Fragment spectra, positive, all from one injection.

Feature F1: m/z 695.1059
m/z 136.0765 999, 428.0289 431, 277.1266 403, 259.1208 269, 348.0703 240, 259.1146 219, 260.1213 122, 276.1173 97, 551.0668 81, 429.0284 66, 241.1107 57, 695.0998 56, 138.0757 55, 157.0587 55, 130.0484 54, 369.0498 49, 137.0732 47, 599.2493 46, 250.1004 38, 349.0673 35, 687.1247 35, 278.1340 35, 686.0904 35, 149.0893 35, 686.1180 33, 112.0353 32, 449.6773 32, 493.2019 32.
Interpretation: Likely multiply charged ion. This ion alone may not settle the call. RT = 4.4 min Collision energy 15.

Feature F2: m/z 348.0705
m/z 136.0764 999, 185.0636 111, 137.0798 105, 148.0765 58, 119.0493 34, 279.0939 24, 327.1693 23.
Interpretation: Candidate ion formulas, none certain: C16H14NO8+ (81% of fragment height); C13H18NO8S+ (90% of fragment height). RT = 1.4 min Collision energy 15.

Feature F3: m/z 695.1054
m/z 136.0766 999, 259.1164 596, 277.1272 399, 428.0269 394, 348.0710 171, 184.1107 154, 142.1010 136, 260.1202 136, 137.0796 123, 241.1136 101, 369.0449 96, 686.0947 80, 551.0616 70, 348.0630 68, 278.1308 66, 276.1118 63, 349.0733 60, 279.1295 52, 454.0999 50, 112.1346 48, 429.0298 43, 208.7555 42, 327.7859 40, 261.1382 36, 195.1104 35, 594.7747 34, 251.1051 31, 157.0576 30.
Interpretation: Likely multiply charged ion. This ion alone may not settle the call. RT = 4.4 min Collision energy 15.

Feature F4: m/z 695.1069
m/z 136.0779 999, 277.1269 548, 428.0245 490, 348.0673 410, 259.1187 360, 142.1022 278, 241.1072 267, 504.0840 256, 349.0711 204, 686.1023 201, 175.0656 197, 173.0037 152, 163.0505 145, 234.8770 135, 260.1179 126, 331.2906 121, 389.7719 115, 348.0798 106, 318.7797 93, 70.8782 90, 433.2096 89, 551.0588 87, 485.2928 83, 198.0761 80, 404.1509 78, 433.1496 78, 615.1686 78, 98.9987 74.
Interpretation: Likely multiply charged ion. This ion alone may not settle the call. RT = 4.5 min Collision energy 15.

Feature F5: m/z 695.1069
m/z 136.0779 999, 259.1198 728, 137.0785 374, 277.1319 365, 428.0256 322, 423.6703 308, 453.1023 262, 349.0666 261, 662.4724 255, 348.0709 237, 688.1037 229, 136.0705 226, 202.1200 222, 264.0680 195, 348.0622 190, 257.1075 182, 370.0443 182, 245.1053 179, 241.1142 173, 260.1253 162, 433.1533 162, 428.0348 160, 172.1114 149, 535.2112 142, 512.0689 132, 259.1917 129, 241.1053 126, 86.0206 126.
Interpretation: Likely multiply charged ion. This ion alone may not settle the call. RT = 4.5 min Collision energy 15.

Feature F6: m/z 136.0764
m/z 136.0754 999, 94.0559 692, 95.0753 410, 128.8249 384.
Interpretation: Tentative composition C8H10NO+. Some main peaks are unassigned, so the spectrum may be mixed. RT = 2.2 min Collision energy 15.

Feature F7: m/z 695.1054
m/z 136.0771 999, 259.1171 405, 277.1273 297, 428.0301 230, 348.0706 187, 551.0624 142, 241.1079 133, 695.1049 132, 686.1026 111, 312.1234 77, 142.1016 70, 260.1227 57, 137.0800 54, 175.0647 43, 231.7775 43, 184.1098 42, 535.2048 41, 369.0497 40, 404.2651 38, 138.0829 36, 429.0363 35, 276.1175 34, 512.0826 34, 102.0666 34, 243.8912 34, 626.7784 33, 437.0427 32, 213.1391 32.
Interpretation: Likely multiply charged ion. This ion alone may not settle the call. RT = 4.4 min Collision energy 15.

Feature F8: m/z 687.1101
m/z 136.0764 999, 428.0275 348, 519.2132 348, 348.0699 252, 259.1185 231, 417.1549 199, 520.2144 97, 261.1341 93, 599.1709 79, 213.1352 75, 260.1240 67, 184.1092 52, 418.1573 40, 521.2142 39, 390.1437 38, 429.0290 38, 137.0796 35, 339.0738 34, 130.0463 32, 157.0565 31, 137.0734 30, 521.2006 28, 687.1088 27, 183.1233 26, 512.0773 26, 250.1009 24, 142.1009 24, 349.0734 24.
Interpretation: Likely multiply charged ion. This ion alone may not settle the call. RT = 4.8 min Collision energy 15.

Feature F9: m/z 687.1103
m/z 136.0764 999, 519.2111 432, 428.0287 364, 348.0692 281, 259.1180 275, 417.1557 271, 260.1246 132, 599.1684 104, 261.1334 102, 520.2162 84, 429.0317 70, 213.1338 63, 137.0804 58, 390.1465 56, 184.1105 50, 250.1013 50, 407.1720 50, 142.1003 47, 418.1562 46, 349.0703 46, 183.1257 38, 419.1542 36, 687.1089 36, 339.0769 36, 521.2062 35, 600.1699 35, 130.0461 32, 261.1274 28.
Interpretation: Likely multiply charged ion. This ion alone may not settle the call. RT = 4.8 min Collision energy 15.

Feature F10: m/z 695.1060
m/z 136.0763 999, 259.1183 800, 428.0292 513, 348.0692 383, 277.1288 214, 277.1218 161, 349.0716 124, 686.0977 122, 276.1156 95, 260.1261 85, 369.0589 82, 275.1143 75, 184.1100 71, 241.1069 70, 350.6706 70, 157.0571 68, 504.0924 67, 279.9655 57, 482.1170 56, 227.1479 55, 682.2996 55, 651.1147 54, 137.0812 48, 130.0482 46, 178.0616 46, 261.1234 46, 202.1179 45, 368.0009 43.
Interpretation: Likely multiply charged ion. This ion alone may not settle the call. RT = 4.5 min Collision energy 15.

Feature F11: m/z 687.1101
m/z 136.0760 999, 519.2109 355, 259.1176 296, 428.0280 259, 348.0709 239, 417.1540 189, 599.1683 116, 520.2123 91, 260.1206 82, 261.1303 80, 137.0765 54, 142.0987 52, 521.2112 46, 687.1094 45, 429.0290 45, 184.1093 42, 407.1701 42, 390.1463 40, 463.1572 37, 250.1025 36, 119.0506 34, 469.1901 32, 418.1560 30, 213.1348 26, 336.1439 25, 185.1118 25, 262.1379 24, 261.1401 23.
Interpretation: Likely multiply charged ion. This ion alone may not settle the call. RT = 4.8 min Collision energy 15.

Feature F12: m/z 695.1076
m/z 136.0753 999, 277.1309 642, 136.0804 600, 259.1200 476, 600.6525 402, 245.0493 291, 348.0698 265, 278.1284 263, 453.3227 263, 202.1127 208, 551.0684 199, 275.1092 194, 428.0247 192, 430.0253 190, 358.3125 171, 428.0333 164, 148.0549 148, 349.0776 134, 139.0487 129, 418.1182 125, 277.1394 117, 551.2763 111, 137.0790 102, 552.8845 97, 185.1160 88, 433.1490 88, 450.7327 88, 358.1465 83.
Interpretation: Likely multiply charged ion. This ion alone may not settle the call. RT = 4.5 min Collision energy 15.

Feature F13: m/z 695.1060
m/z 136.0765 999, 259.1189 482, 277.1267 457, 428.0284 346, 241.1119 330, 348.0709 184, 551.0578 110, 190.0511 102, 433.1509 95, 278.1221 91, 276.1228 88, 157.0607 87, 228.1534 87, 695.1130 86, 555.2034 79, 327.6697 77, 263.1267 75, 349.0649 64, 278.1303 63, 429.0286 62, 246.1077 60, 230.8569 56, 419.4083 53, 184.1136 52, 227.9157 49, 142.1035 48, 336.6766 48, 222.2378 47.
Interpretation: Likely multiply charged ion. This ion alone may not settle the call. RT = 4.5 min Collision energy 15.

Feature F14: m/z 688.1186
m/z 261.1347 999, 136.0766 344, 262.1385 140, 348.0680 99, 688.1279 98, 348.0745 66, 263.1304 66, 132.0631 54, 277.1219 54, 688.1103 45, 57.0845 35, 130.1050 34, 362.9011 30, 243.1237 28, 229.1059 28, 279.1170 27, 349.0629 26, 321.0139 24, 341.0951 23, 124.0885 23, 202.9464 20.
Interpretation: Candidate ion formulas, none certain: C23H30NO23+ (88% of fragment height). RT = 4.6 min Collision energy 15.

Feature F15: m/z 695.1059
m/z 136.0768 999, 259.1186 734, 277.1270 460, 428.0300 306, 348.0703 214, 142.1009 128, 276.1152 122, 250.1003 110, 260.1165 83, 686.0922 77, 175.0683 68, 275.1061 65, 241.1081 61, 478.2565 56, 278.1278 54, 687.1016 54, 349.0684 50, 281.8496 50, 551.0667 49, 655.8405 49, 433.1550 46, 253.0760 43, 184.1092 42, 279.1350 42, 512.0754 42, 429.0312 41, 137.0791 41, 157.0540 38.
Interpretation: Likely multiply charged ion. This ion alone may not settle the call. RT = 4.4 min Collision energy 15.

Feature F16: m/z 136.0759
m/z 119.0504 999 = C8H7O+ (loss of NH3), 92.0388 598, 136.0741 342, 109.0660 285 = C7H9O+ (loss of HCN).
Interpretation: Tentative composition C8H10NO+. RT = 2.1 min Collision energy 15.

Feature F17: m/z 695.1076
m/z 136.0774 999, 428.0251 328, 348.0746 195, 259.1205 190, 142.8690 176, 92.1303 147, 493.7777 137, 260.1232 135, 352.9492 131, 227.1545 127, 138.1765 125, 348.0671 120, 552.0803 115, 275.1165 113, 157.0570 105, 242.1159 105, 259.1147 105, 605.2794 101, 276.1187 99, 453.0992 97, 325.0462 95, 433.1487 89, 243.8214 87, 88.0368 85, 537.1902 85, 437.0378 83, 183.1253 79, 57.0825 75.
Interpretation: Likely multiply charged ion. This ion alone may not settle the call. RT = 4.5 min Collision energy 15.

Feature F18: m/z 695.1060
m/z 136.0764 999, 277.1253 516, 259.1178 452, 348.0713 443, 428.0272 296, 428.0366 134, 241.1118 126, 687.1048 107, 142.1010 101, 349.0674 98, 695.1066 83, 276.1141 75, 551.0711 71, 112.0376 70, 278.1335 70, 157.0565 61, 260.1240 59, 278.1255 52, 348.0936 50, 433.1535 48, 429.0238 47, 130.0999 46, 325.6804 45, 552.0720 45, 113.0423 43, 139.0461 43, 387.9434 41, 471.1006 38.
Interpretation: Likely multiply charged ion. This ion alone may not settle the call. RT = 4.4 min Collision energy 15.

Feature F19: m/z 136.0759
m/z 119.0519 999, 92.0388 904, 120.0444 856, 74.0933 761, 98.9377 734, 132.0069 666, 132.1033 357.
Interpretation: Tentative composition C8H10NO+. Some main peaks are unassigned, so the spectrum may be mixed. RT = 2.1 min Collision energy 15.

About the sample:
Instrument: Waters SYNAPT G2-S
